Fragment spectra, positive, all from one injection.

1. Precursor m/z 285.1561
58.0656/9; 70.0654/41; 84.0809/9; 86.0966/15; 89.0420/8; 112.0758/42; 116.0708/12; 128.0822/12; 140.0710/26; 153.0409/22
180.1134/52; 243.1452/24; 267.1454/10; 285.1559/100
C12H21N4O4+; most likely C12H20N4O4 as [M+H]+. No structure assigned. Class: Carboxylic acids and derivatives. Observed at 0.4 min.
Annotated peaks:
  58.0656 C3H8N+
  70.0654 C4H8N+
  84.0809 C5H10N+
  86.0966 C5H12N+
  112.0758 C6H10NO+
  116.0708 C5H10NO2+
  128.0822 C5H10N3O+
  140.0710 C7H10NO2+
  153.0409 C5H5N4O2+
  180.1134 C9H14N3O+
  243.1452 C10H19N4O3+ (loss of C2H2O)
  267.1454 C12H19N4O3+ (loss of H2O)
  285.1559 C12H21N4O4+ (precursor)

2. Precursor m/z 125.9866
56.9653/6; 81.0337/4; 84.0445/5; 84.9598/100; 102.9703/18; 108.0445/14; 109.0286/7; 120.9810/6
Probably not a sample metabolite as such: calcium adduct ion, CaC3H4NO2+. Observed at 0.5 min.

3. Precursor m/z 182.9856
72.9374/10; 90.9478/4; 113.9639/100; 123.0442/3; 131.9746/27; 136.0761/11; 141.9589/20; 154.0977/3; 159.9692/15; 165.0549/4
Reads as inorganic or metal-containing ion. Observed at 0.5 min.

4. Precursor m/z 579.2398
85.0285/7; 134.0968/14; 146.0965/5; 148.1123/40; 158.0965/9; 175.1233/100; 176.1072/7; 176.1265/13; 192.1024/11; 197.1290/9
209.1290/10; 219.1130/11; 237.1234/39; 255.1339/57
C28H36N4NaO8+; most likely C14H18N2O4 as [2M+Na]+. No structure assigned. This ion alone may not settle the call. Observed at 0.5 min.
Annotated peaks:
  85.0285 C4H5O2+
  134.0968 C9H12N+
  146.0965 C10H12N+
  148.1123 C10H14N+
  158.0965 C11H12N+
  175.1233 C11H15N2+
  176.1072 C11H14NO+
  192.1024 C11H14NO2+
  197.1290 C10H17N2O2+
  209.1290 C11H17N2O2+
  219.1130 C12H15N2O2+
  237.1234 C12H17N2O3+
  255.1339 C12H19N2O4+

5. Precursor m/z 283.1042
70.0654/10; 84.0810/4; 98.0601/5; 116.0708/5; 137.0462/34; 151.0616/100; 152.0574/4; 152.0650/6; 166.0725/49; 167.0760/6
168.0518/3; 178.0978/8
C11H15N4O5+; most likely C11H14N4O5 as [M+H]+. No structure assigned. Observed at 0.5 min.
Annotated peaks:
  70.0654 C4H8N+
  84.0810 C5H10N+
  98.0601 C5H8NO+
  116.0708 C5H10NO2+
  137.0462 C5H5N4O+
  151.0616 C6H7N4O+
  178.0978 C9H12N3O+

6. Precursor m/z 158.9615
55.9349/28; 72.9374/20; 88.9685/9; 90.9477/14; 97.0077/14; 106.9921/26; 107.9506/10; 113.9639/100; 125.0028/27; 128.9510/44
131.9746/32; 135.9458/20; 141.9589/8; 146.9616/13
Reads as inorganic or metal-containing ion. Observed at 0.5 min.

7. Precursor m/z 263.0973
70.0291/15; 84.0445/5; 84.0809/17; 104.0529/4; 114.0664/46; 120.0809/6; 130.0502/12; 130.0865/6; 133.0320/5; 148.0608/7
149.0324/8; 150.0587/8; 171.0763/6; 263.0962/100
Fragments with one fitting formula: 130.0502 C5H8NO3+, 120.0809 C8H10N+, 84.0809 C5H10N+, 84.0445 C4H6NO+, 70.0291 C3H4NO+. Observed at 0.5 min.

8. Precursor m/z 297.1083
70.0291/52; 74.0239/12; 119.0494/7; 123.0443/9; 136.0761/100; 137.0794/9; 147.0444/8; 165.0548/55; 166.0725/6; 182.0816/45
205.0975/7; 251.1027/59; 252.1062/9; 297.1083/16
[M+H]+ of C13H16N2O6; best candidate, uncertain: NC(CC(=O)NC(Cc1ccc(O)cc1)C(=O)O)C(=O)O. Observed at 0.5 min.
Structure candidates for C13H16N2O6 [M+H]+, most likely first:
  NC(CC(=O)NC(Cc1ccc(O)cc1)C(=O)O)C(=O)O, p=0.62
  Aspartyltyrosine, NC(CC(=O)O)C(=O)NC(Cc1ccc(O)cc1)C(=O)O, p=0.09
  something else, p=0.29
Annotated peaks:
  70.0291 C3H4NO+
  74.0239 C2H4NO2+
  119.0494 C8H7O+
  123.0443 C7H7O2+
  136.0761 C8H10NO+
  147.0444 C9H7O2+
  165.0548 C9H9O3+
  182.0816 C9H12NO3+
  205.0975 C11H13N2O2+ (loss of C2H4O4)
  251.1027 C12H15N2O4+ (loss of CH2O2)
  297.1083 C13H17N2O6+ (precursor)

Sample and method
Sample origin: Mus musculus
Mass spectrometer: Q Exactive
Preparation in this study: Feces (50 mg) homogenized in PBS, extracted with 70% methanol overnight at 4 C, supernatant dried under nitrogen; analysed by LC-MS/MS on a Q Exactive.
This injection: material: feces
Title: Mono-Colonized GF Reporter Mice
Keywords: Germ-free, Mouse
MassIVE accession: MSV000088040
